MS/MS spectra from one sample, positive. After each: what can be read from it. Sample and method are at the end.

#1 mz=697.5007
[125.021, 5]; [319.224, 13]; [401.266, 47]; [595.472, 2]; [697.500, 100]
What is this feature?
Candidate ion formulas, none certain: C41H70NaO7+, score 0.36. Retention time: 13.2 min.

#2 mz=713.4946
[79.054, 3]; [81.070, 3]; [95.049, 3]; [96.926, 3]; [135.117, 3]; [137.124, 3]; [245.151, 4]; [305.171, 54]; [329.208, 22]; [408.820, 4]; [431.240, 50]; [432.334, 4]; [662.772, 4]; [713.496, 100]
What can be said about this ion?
By mass alone: 95.049 C6H7O+, 81.070 C6H9+, 79.054 C6H7+. Retention time: 12.9 min.

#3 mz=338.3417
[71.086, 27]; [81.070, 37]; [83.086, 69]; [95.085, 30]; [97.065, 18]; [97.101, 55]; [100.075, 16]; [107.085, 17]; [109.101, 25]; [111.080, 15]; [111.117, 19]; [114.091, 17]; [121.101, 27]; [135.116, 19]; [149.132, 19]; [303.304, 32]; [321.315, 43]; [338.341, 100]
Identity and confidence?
Likely formula C22H43NO ([M+H]+, ion C22H44NO+). Retention time: 12.9 min.
Peaks:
  71.086 C5H11+
  81.070 C6H9+
  83.086 C6H11+
  95.085 C7H11+
  97.065 C6H9O+
  97.101 C7H13+
  100.075 C5H10NO+
  107.085 C8H11+
  109.101 C8H13+
  111.080 C7H11O+
  111.117 C8H15+
  114.091 C6H12NO+
  149.132 C11H17+ (C11H27NO lost)
  303.304 C22H39+ (H2O + NH3 lost)
  321.315 C22H41O+ (NH3 lost)
  338.341 precursor

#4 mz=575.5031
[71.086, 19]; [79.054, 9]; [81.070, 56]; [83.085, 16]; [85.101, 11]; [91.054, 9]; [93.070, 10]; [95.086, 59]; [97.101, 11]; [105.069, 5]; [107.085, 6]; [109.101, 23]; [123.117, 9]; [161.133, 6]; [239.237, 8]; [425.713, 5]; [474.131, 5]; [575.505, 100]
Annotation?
Likely formula C37H68O5 ([M+H-H2O]+, ion C37H67O4+). Likely class: Glycerolipids. A better scan would help confirm this. Retention time: 12.9 min.
Peaks:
  71.086 C5H11+
  79.054 C6H7+
  81.070 C6H9+
  83.085 C6H11+
  85.101 C6H13+
  91.054 C7H7+
  93.070 C7H9+
  95.086 C7H11+
  97.101 C7H13+
  105.069 C8H9+
  107.085 C8H11+
  109.101 C8H13+
  161.133 C12H17+
  239.237 C16H31O+
  575.505 precursor

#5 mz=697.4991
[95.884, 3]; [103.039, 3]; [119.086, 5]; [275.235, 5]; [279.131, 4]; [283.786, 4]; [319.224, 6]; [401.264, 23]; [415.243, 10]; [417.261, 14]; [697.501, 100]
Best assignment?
By mass alone: 119.086 C9H11+, 103.039 C4H7O3+. Retention time: 13.3 min.

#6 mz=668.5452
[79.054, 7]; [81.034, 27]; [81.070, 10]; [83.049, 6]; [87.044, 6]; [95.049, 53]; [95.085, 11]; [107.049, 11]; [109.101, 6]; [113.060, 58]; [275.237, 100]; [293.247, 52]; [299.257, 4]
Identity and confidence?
Candidate ion formulas, none certain: C39H74NO7+, score 0.87. Under C39H74NO7+: peaks explained: 299.257 C18H35O3+, 293.247 C19H33O2+, 275.237 C19H31O+, 113.060 C6H9O2+, 109.101 C8H13+, 107.049 C7H7O+, 95.085 C7H11+, 95.049 C6H7O+, 87.044 C4H7O2+, 83.049 C5H7O+, 81.070 C6H9+, 81.034 C5H5O+, 79.054 C6H7+. Retention time: 13.3 min.

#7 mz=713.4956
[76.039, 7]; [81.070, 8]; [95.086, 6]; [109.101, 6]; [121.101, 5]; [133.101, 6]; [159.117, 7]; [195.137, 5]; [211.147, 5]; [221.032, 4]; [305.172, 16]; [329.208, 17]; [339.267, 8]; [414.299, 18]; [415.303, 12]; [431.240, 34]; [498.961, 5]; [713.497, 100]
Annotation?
By mass alone: 159.117 C12H15+, 109.101 C8H13+, 95.086 C7H11+, 81.070 C6H9+, 76.039 C2H6NO2+. Retention time: 12.8 min.

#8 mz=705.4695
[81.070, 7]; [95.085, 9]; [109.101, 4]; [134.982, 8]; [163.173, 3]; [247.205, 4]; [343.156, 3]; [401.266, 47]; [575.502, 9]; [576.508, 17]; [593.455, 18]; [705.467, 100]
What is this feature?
By mass alone: 109.101 C8H13+, 95.085 C7H11+, 81.070 C6H9+. Retention time: 13.3 min.

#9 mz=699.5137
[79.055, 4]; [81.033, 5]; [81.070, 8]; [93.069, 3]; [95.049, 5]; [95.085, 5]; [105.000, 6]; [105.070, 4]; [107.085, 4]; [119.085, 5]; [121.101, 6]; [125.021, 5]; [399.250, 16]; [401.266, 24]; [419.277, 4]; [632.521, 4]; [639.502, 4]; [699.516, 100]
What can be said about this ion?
By mass alone: 119.085 C9H11+, 107.085 C8H11+, 105.070 C8H9+, 95.085 C7H11+, 95.049 C6H7O+, 93.069 C7H9+, 81.070 C6H9+, 81.033 C5H5O+, 79.055 C6H7+. Retention time: 12.9 min.

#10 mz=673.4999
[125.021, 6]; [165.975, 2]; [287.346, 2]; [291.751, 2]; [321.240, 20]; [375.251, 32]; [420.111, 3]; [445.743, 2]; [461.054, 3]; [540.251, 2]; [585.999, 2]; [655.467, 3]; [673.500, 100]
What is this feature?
Candidate ion formulas, none certain: C39H70NaO7+, score 0.08. Retention time: 13.4 min.

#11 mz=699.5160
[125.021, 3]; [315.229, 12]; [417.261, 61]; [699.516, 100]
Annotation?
Likely formula C41H72O7 ([M+Na]+, ion C41H72NaO7+). Retention time: 13.3 min.
Peaks:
  125.021 C4H6NaO3+
  315.229 C19H32NaO2+
  417.261 C23H38NaO5+
  699.516 precursor

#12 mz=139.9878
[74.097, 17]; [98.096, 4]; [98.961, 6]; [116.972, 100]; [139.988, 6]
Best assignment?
Likely inorganic or metal-containing ion. A better scan would help confirm this. Retention time: 12.9 min.

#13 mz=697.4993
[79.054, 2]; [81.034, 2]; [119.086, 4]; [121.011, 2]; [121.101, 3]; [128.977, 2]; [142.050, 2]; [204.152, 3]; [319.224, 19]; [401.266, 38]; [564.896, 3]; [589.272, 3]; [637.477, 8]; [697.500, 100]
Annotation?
Losses from the precursor: C2H4O2 to 637.477. By mass alone: 142.050 C6H8NO3+, 119.086 C9H11+, 81.034 C5H5O+, 79.054 C6H7+. Retention time: 13.2 min.

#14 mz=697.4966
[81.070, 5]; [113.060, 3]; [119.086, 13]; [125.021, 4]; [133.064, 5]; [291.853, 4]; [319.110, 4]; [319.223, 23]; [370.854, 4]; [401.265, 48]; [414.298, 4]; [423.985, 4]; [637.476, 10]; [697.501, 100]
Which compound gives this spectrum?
Losses from the precursor: C2H4O2 to 637.476. By mass alone: 119.086 C9H11+, 113.060 C6H9O2+, 81.070 C6H9+. Retention time: 13.1 min.

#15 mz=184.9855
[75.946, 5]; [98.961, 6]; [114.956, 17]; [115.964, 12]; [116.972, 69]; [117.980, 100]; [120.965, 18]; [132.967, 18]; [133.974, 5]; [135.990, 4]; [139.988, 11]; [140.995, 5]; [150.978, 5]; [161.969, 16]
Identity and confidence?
Likely inorganic or metal-containing ion. Retention time: 13.3 min.

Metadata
The study covers: Homo sapiens, Solanum lycopersicum
Acquired on: Q Exactive
Study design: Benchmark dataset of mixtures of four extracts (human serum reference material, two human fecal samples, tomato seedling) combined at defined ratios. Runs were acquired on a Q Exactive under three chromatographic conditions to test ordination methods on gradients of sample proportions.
Run details: group: mixture percent fecal 1_fecal 2_tomato_serum: 75_0_0_25; extract: 70/30 methanol/water, SPE; method: C18-RTshift chromatography, positive mode, Q Exactive; material: mixture of extracts
Data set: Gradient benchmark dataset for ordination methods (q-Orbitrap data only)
